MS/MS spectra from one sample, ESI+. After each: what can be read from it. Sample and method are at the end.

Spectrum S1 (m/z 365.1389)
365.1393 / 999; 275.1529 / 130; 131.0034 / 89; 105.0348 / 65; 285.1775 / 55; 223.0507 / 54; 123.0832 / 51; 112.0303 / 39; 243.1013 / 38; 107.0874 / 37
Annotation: Tentative composition C20H22NaO5+. This ion alone may not settle the call. Retention 7.0 min.

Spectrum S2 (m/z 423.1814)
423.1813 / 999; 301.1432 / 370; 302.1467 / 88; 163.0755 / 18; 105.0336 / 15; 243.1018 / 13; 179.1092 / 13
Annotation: Ion C23H28NaO6+, likely [M+Na]+ of C23H28O6; structure open. A better scan would help confirm this. Retention 7.1 min.
Assigned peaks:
  163.0755 C10H11O2+
  423.1813 C23H28NaO6+ precursor
Candidates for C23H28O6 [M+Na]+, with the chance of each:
  2-[2-(2-benzoyloxypropoxy)propoxy]propyl benzoate, CC(COC(=O)c1ccccc1)OCC(C)OCC(C)OC(=O)c1ccccc1 (22%)
  [1-benzoyloxy-2-hydroxy-3-(1-hydroxyethyl)heptyl] benzoate, CCCCC(C(C)O)C(O)C(OC(=O)c1ccccc1)OC(=O)c1ccccc1 (5%)
  (1-benzoyloxy-3,5-dihydroxy-4,4-dimethylheptyl) benzoate, CCC(O)C(C)(C)C(O)CC(OC(=O)c1ccccc1)OC(=O)c1ccccc1 (5%)
  3-[3-(3-benzoyloxypropoxy)propoxy]propyl benzoate, O=C(OCCCOCCCOCCCOC(=O)c1ccccc1)c1ccccc1 (4%)
  (1-benzoyloxy-4-ethyl-3,5-dihydroxyheptyl) benzoate, CCC(O)C(CC)C(O)CC(OC(=O)c1ccccc1)OC(=O)c1ccccc1 (4%)
  something else (60%)

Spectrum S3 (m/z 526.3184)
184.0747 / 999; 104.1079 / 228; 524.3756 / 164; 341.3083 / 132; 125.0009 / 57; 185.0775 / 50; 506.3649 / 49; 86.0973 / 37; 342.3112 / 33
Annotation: Probably LPS 18:0, C24H48NO9P, as [M+H]+. Retention 7.1 min.
Assigned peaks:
  104.1079 C5H14NO+
  125.0009 C2H6O4P+
  341.3083 C21H41O3+

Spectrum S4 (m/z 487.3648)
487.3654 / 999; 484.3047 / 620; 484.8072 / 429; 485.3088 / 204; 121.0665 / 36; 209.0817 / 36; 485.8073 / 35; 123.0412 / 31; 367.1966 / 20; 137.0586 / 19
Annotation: Tentative composition C25H52NaO7+. This ion alone may not settle the call. Some main peaks are unassigned, so the spectrum may be mixed. Retention 7.4 min.

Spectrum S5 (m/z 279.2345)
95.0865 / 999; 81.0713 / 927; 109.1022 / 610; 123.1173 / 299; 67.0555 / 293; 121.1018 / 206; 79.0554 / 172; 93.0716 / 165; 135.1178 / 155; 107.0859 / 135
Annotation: Tentative composition C18H31O2+. Retention 7.6 min.
Assigned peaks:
  67.0555 C5H7+
  79.0554 C6H7+
  81.0713 C6H9+
  93.0716 C7H9+
  95.0865 C7H11+
  107.0859 C8H11+
  109.1022 C8H13+
  121.1018 C9H13+
  123.1173 C9H15+
  135.1178 C10H15+

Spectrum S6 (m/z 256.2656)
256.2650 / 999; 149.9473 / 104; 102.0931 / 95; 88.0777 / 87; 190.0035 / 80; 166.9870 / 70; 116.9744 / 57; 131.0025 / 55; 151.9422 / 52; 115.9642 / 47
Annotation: Tentative composition C16H34NO+. A better scan would help confirm this. Retention 7.7 min.

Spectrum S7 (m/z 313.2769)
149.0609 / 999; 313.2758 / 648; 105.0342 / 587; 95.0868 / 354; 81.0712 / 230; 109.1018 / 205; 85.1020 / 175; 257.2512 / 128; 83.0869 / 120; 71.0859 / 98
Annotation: Tentative composition C19H37O3+. A better scan would help confirm this. Retention 7.8 min.

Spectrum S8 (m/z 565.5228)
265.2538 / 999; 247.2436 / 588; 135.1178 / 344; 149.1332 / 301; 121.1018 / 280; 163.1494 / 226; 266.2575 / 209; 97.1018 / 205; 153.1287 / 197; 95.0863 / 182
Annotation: Ion formula C36H69O4+; adduct and structure open. A better scan would help confirm this. Retention 8.4 min.
Assigned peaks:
  95.0863 C7H11+
  97.1018 C7H13+
  121.1018 C9H13+
  135.1178 C10H15+
  149.1332 C11H17+
  153.1287 C10H17O+
  163.1494 C12H19+
  247.2436 C18H31+
  265.2538 C18H33O+

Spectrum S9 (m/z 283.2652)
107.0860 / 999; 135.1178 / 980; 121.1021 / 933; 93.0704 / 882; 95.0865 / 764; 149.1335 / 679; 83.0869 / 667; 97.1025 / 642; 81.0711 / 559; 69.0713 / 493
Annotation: Ion C18H35O2+, likely [M+H]+ of C18H34O2; structure open. Retention 8.4 min.
Assigned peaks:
  69.0713 C5H9+
  81.0711 C6H9+
  83.0869 C6H11+
  93.0704 C7H9+
  95.0865 C7H11+
  97.1025 C7H13+
  107.0860 C8H11+
  121.1021 C9H13+
  135.1178 C10H15+
  149.1335 C11H17+

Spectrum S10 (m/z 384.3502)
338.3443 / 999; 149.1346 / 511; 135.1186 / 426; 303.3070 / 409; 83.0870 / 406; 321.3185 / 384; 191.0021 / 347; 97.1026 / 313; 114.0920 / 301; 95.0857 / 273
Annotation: Tentative composition C23H46NO3+. Retention 8.5 min.
Assigned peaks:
  83.0870 C6H11+
  95.0857 C7H11+
  97.1026 C7H13+
  114.0920 C6H12NO+
  135.1186 C10H15+
  149.1346 C11H17+
  303.3070 C22H39+ (CH7NO3 lost)
  321.3185 C22H41O+ (CH5NO2 lost)
  338.3443 C22H44NO+ (CH2O2 lost)

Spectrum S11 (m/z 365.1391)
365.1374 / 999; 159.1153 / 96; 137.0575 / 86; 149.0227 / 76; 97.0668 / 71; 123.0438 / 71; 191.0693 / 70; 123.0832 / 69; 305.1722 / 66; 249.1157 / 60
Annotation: Tentative composition C20H22NaO5+. A better scan would help confirm this. Retention 8.7 min.
Assigned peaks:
  97.0668 C6H9O+
  123.0438 C7H7O2+
  137.0575 C6H10NaO2+
  365.1374 C20H22NaO5+ precursor

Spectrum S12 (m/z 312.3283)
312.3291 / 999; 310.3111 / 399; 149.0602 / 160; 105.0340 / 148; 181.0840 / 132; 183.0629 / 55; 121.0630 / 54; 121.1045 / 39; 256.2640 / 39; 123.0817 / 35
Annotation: Tentative composition C20H42NO+. Retention 9.0 min.

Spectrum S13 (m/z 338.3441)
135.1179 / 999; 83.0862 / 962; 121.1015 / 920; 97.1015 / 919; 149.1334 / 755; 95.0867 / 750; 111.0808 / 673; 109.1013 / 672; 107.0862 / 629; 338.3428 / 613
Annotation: A weak lead: FA 22:1 amide, C22H43NO, [M+H]+. Retention 9.2 min.
Assigned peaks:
  83.0862 C6H11+
  95.0867 C7H11+
  97.1015 C7H13+
  107.0862 C8H11+
  109.1013 C8H13+
  111.0808 C7H11O+
  121.1015 C9H13+
  135.1179 C10H15+
  149.1334 C11H17+
  338.3428 C22H44NO+ precursor

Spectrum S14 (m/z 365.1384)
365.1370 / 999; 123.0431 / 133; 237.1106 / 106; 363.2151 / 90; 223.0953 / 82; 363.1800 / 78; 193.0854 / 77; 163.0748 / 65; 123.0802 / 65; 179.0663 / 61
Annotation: Tentative composition C20H22NaO5+. A better scan would help confirm this. Retention 9.2 min.
Assigned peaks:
  123.0802 C8H11O+
  179.0663 C8H12NaO3+
  365.1370 C20H22NaO5+ precursor

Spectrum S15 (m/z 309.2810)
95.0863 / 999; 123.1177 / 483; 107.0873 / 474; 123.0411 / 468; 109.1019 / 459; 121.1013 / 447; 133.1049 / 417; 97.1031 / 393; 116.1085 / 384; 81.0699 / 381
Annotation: Ion C20H37O2+, likely [M+H]+ of C20H36O2; structure open. Retention 9.2 min.
Assigned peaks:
  81.0699 C6H9+
  95.0863 C7H11+
  97.1031 C7H13+
  107.0873 C8H11+
  109.1019 C8H13+
  121.1013 C9H13+
  123.1177 C9H15+

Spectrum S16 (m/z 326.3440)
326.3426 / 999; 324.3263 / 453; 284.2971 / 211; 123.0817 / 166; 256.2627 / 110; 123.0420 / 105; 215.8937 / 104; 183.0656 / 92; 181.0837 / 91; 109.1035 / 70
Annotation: Tentative composition C21H44NO+. Retention 9.3 min.

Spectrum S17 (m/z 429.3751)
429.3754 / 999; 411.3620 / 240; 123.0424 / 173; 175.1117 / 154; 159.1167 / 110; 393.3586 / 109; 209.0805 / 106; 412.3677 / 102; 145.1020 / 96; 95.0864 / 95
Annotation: Tentative composition C29H49O2+. Retention 9.4 min.
Assigned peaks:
  95.0864 C7H11+
  123.0424 C7H7O2+
  145.1020 C11H13+
  159.1167 C12H15+
  175.1117 C12H15O+
  411.3620 C29H47O+ (H2O lost)
  429.3754 C29H49O2+ precursor

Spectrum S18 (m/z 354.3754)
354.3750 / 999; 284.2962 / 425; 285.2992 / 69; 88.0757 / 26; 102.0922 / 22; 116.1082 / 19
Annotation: Ion C23H48NO+, likely [M+H]+ of C23H47NO; structure open. Retention 9.5 min.
Assigned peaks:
  88.0757 C4H10NO+
  102.0922 C5H12NO+
  116.1082 C6H14NO+
  284.2962 C18H38NO+ (C5H10 lost)
  354.3750 C23H48NO+ precursor
Candidates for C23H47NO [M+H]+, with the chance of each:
  amylamine-C18:0, CCCCCCCCCCCCCCCCCC(=O)NCCCCC (30%)
  N-(3-methylbutyl)octadecanamide, CCCCCCCCCCCCCCCCCC(=O)NCCC(C)C (14%)
  CCCCCNC(=O)CCCCCCCCCCCCCCC(C)C (in silico) (5%)
  CCCCCCCCCCCCCCCCCC(=O)NCC(C)CC (in silico) (4%)
  something else (47%)

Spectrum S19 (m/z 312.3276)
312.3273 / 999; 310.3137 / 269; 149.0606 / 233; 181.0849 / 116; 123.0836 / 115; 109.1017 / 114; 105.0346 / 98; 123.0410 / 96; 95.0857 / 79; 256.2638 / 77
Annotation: Ion C20H42NO+, likely [M+H]+ of C20H41NO; structure open. Retention 9.5 min.

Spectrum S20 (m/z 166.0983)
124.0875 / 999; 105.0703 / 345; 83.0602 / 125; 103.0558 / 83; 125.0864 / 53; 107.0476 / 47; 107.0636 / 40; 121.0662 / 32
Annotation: Tentative composition C8H12N3O+. Retention 9.7 min.
Assigned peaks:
  83.0602 C4H7N2+ (C4H5NO lost)
  124.0875 C6H10N3+ (C2H2O lost)

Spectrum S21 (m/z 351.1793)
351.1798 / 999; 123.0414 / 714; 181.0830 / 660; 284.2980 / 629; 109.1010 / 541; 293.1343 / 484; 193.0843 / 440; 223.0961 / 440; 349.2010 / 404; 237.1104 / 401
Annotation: Tentative composition C19H27O6+. A better scan would help confirm this. Retention 9.9 min.
Assigned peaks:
  109.1010 C8H13+
  193.0843 C11H13O3+
  223.0961 C12H15O4+
  237.1104 C13H17O4+
  351.1798 C19H27O6+ precursor

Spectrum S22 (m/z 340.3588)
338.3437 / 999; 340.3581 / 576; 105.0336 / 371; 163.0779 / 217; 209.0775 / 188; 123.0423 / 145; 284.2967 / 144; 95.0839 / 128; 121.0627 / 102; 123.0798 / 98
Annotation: Tentative composition C22H46NO+. A better scan would help confirm this. Retention 10.0 min.

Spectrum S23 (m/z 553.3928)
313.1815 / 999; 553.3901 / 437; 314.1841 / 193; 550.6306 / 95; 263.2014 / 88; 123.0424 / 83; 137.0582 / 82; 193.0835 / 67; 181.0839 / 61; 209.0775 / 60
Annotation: Ion C30H58NaO5S+, likely [M+Na]+ of C30H58O5S; structure open. This ion alone may not settle the call. Retention 10.0 min.
Assigned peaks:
  181.0839 C8H14NaO3+
  193.0835 C9H14NaO3+
  209.0775 C9H14NaO4+
  553.3901 C30H58NaO5S+ precursor

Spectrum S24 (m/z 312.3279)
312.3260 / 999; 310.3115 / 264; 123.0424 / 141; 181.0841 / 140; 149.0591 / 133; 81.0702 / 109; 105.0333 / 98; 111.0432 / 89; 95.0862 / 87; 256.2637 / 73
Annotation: Ion C20H42NO+, likely [M+H]+ of C20H41NO; structure open. Retention 10.0 min.

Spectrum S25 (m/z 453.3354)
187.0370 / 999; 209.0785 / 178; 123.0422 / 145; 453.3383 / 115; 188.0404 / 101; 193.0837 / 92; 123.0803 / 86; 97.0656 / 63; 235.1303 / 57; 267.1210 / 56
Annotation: Tentative composition C30H45O3+. A better scan would help confirm this. Retention 10.1 min.
Assigned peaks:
  97.0656 C6H9O+
  123.0803 C8H11O+
  187.0370 C11H7O3+
  453.3383 C30H45O3+ precursor

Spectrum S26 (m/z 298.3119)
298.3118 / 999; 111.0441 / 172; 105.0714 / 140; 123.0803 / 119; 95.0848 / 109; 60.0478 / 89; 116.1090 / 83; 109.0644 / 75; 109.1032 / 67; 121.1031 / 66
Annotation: Tentative composition C19H40NO+. A better scan would help confirm this. Retention 10.2 min.

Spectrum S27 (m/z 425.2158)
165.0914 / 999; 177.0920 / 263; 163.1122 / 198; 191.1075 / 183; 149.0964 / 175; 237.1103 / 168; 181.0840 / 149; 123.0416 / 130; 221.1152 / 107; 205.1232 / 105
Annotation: Tentative composition C20H34NaO8+. This spectrum alone may not be enough to confirm it. Retention 10.2 min.
Assigned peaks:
  123.0416 C5H8NaO2+
  149.0964 C10H13O+
  163.1122 C11H15O+
  165.0914 C10H13O2+
  177.0920 C11H13O2+
  181.0840 C8H14NaO3+
  191.1075 C12H15O2+
  205.1232 C13H17O2+

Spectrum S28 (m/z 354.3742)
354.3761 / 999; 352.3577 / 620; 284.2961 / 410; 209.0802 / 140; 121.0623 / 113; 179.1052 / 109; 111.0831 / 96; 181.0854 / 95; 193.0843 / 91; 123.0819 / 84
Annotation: Tentative composition C23H48NO+. Retention 10.3 min.

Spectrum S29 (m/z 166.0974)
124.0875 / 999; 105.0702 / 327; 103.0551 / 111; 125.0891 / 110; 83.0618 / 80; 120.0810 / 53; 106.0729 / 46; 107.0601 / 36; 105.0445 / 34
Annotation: Tentative composition C8H12N3O+. Retention 10.3 min.
Assigned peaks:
  83.0618 C4H7N2+ (C4H5NO lost)
  124.0875 C6H10N3+ (C2H2O lost)

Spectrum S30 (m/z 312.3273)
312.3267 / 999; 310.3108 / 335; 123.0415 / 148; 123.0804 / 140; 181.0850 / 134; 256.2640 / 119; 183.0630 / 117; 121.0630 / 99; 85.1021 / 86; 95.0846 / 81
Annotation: Ion C20H42NO+, likely [M+H]+ of C20H41NO; structure open. Retention 10.5 min.

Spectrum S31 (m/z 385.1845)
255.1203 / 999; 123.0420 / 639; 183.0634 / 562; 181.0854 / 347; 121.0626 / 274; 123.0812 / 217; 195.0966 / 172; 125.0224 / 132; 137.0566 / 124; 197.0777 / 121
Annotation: Tentative composition C17H30NaO8+. Retention 10.8 min.
Assigned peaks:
  121.0626 C6H10NaO+
  123.0420 C5H8NaO2+
  123.0812 C8H11O+
  137.0566 C6H10NaO2+
  197.0777 C8H14NaO4+

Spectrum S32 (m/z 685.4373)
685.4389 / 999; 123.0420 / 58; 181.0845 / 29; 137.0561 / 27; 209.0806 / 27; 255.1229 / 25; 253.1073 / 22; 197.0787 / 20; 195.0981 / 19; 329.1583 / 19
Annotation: Ion formula C42H63NaO4P+; adduct and structure open. This ion alone may not settle the call. Retention 11.1 min.

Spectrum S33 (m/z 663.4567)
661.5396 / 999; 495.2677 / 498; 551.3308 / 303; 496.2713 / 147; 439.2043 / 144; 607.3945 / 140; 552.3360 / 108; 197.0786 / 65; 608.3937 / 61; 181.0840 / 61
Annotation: Ion formula C42H64O4P+; adduct and structure open. Retention 11.1 min.
Assigned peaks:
  439.2043 C26H32O4P+
  495.2677 C30H40O4P+
  551.3308 C34H48O4P+
  607.3945 C38H56O4P+ (C4H8 lost)

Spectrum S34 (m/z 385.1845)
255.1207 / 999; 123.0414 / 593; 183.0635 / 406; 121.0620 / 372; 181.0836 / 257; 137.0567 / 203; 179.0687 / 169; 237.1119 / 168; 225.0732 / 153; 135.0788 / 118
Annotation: Tentative composition C17H30NaO8+. Retention 11.4 min.
Assigned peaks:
  121.0620 C6H10NaO+
  123.0414 C5H8NaO2+
  137.0567 C6H10NaO2+
  181.0836 C8H14NaO3+
  225.0732 C9H14NaO5+
  237.1119 C11H18NaO4+

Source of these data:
Species: Homo sapiens
Acquired on: maXis
Study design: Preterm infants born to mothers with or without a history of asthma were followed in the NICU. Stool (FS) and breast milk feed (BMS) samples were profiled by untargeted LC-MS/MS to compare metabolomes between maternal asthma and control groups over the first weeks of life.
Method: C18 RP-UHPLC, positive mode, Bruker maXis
Material: infant stool
Clinical group: preterm infant
Data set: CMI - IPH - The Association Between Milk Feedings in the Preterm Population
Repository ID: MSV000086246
